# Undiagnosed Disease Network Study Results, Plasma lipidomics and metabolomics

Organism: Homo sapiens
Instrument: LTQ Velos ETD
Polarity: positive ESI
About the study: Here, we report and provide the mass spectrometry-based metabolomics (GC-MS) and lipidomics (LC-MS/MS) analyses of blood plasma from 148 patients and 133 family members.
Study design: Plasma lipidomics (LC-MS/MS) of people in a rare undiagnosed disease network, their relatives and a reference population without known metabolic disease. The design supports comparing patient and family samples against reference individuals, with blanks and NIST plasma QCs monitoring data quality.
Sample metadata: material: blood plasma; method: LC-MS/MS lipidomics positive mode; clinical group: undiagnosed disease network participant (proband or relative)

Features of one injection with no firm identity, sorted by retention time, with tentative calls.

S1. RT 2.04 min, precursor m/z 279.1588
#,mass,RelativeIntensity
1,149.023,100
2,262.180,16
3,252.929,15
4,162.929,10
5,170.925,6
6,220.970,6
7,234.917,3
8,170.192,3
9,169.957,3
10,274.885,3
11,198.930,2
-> Likely formula C16H22O4 ([M+H]+, ion C16H23O4+). Likely class: Benzene and substituted derivatives. This scan alone may not settle the call. (p = 0.88).
Ranked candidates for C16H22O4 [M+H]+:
  Diisobutyl phthalate, CC(C)COC(=O)c1ccccc1C(=O)OCC(C)C (24%)
  Octyl hydrogen phthalate, CCCCCCCCOC(=O)c1ccccc1C(=O)O (6%)
  Dibutyl phthalate, CCCCOC(=O)c1ccccc1C(=O)OCCCC (6%)
  something else (64%)
Annotated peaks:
  149.023 C8H5O3+

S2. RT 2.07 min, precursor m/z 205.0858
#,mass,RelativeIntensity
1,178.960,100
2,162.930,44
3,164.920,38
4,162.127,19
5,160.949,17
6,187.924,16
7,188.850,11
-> Likely inorganic or metal-containing ion. (p = 0.80)

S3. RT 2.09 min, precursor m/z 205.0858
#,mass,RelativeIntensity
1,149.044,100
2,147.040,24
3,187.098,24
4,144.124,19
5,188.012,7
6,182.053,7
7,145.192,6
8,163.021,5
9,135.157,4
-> Best ion formula, uncertain: C12H13O3+. This scan alone may not settle the call. Some main peaks are unassigned, so the spectrum may be mixed.

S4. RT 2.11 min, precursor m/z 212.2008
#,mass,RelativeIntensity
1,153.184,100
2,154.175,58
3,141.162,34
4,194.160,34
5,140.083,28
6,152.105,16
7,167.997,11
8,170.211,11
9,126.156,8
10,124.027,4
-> Best ion formula, uncertain: C13H26NO+. This scan alone may not settle the call. Some main peaks are unassigned, so the spectrum may be mixed.

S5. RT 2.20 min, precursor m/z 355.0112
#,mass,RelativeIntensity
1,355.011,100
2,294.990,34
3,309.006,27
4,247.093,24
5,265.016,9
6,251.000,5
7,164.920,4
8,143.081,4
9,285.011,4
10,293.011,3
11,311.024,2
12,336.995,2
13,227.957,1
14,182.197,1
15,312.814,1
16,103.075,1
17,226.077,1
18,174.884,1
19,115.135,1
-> Precursor loses CH2O2 to 309.006, C2H4O2 to 294.990. Small ions: 143.081 C6H11N2O2+. No confident formula. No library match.

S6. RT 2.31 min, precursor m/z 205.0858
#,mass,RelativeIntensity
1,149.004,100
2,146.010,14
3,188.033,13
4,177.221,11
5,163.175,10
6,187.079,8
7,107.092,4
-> Best ion formula, uncertain: C12H13O3+. This scan alone may not settle the call. Some main peaks are unassigned, so the spectrum may be mixed.

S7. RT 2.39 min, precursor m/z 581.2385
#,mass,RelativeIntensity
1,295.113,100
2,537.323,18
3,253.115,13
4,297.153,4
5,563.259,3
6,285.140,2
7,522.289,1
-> Best ion formula, uncertain: C33H33N4O6+. Likely class: Tetrapyrroles and derivatives. This scan alone may not settle the call. (p = 0.73).
Annotated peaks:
  253.115 C7H17N4O6+
  295.113 C22H15O+

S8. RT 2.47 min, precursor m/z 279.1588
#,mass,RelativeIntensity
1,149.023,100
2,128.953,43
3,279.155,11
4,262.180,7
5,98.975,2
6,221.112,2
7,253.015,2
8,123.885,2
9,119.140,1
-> Likely formula C16H22O4 ([M+H]+, ion C16H23O4+). Likely class: Benzene and substituted derivatives. This scan alone may not settle the call. (p = 0.82).
Ranked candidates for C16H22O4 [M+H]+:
  Dibutyl phthalate, CCCCOC(=O)c1ccccc1C(=O)OCCCC (29%)
  Diisobutyl phthalate, CC(C)COC(=O)c1ccccc1C(=O)OCC(C)C (9%)
  MEHP, CCCCC(CC)COC(=O)c1ccccc1C(=O)O (6%)
  Octyl hydrogen phthalate, CCCCCCCCOC(=O)c1ccccc1C(=O)O (4%)
  something else (52%)
Annotated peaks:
  149.023 C8H5O3+

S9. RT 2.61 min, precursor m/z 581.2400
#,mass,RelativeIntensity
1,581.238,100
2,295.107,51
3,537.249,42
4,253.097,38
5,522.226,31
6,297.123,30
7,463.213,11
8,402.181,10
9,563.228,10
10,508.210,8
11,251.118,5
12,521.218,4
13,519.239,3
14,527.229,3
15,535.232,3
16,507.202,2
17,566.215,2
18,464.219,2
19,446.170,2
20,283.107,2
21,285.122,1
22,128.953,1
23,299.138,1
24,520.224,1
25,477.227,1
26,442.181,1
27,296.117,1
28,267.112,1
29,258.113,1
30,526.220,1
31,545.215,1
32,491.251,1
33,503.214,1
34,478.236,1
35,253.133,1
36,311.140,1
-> Likely formula C33H32N4O6 ([M+H]+, ion C33H33N4O6+). Likely class: Tetrapyrroles and derivatives. (p = 0.75).
Annotated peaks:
  251.118 C16H15N2O+
  253.097 C15H13N2O2+
  295.107 C17H15N2O3+
  297.123 C17H17N2O3+
  402.181 C24H24N3O3+
  507.202 C30H27N4O4+ (C3H6O2 lost)
  519.239 C32H31N4O3+ (CH2O3 lost)
  521.218 C31H29N4O4+ (C2H4O2 lost)
  527.229 C30H31N4O5+ (C3H2O lost)
  535.232 C32H31N4O4+ (CH2O2 lost)
  537.249 C32H33N4O4+ (CO2 lost)
  563.228 C33H31N4O5+ (H2O lost)
  581.238 C33H33N4O6+ precursor

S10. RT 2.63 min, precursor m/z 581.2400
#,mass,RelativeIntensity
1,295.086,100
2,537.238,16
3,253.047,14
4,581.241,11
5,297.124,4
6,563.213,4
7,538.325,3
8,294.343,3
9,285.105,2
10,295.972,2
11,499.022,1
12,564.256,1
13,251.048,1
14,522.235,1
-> Best ion formula, uncertain: C33H33N4O6+. Likely class: Tetrapyrroles and derivatives. This scan alone may not settle the call. (p = 0.73).
Annotated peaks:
  295.086 C20H11N2O+
  581.241 C33H33N4O6+ precursor

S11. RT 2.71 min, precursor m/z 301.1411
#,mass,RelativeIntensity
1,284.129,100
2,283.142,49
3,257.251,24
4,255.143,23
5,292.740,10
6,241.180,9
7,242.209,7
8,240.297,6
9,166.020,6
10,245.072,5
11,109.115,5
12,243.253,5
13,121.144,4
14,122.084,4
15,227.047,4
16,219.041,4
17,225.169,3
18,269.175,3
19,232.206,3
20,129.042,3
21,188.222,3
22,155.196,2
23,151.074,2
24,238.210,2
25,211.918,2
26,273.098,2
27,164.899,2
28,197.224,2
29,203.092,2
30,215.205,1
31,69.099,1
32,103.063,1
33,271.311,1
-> Best ion formula, uncertain: C16H22NaO4+. This scan alone may not settle the call. Some main peaks are unassigned, so the spectrum may be mixed.

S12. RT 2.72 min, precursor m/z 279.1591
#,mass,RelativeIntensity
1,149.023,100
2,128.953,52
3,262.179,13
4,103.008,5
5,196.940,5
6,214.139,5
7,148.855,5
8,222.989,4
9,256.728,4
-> Likely formula C16H22O4 ([M+H]+, ion C16H23O4+). Likely class: Benzene and substituted derivatives. This scan alone may not settle the call. (p = 0.84).
Ranked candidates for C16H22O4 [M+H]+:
  Dibutyl phthalate, CCCCOC(=O)c1ccccc1C(=O)OCCCC (29%)
  Diisobutyl phthalate, CC(C)COC(=O)c1ccccc1C(=O)OCC(C)C (9%)
  MEHP, CCCCC(CC)COC(=O)c1ccccc1C(=O)O (6%)
  Octyl hydrogen phthalate, CCCCCCCCOC(=O)c1ccccc1C(=O)O (4%)
  something else (52%)
Annotated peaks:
  149.023 C8H5O3+

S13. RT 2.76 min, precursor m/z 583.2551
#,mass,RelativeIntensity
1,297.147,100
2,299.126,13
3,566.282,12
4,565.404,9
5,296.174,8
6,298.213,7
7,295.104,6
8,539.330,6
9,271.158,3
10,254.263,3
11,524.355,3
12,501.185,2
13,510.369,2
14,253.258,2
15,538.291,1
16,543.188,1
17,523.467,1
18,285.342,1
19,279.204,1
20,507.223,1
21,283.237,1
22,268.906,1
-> Best ion formula, uncertain: C33H35N4O6+. This scan alone may not settle the call. (p = 0.74).
Annotated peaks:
  295.104 C12H15N4O5+
  297.147 C17H19N3O2+•
  299.126 C16H17N3O3+•

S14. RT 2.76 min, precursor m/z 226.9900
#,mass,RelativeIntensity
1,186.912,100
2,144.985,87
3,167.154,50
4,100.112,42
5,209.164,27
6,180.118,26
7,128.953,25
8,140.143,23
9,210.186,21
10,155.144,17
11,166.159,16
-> Likely inorganic or metal-containing ion. This scan alone may not settle the call. (p = 0.78)

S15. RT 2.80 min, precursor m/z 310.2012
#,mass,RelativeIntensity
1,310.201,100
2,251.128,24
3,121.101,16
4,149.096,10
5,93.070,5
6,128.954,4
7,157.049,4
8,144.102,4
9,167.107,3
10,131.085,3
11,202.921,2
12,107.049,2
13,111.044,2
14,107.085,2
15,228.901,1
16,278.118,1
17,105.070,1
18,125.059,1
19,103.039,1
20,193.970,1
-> Best ion formula, uncertain: C17H28NO4+. Likely class: Fatty Acyls. (p = 0.75).
Annotated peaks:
  93.070 C7H9+
  105.070 C8H9+
  107.049 C7H7O+
  107.085 C8H11+
  111.044 C6H7O2+
  121.101 C9H13+
  131.085 C10H11+
  144.102 C7H14NO2+
  149.096 C10H13O+
  157.049 C7H9O4+
  167.107 C10H15O2+
  251.128 C14H19O4+ (C3H9N lost)
  310.201 C17H28NO4+ precursor

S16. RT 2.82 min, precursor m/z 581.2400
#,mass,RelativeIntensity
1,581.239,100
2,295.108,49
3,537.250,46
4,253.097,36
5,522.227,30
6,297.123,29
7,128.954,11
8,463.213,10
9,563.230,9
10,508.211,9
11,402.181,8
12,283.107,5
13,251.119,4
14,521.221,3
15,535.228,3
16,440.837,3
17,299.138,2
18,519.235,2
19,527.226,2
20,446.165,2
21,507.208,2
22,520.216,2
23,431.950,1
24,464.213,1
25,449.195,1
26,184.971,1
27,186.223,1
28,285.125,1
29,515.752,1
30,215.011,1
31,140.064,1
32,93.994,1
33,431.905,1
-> Likely formula C33H32N4O6 ([M+H]+, ion C33H33N4O6+). Likely class: Tetrapyrroles and derivatives. (p = 0.74).
Annotated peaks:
  251.119 C16H15N2O+
  253.097 C15H13N2O2+
  283.107 C16H15N2O3+
  295.108 C17H15N2O3+
  297.123 C17H17N2O3+
  299.138 C17H19N2O3+
  402.181 C24H24N3O3+
  446.165 C32H20N3+
  508.211 C32H30NO5+ (CH3N3O lost)
  537.250 C32H33N4O4+ (CO2 lost)
  563.230 C33H31N4O5+ (H2O lost)
  581.239 C33H33N4O6+ precursor
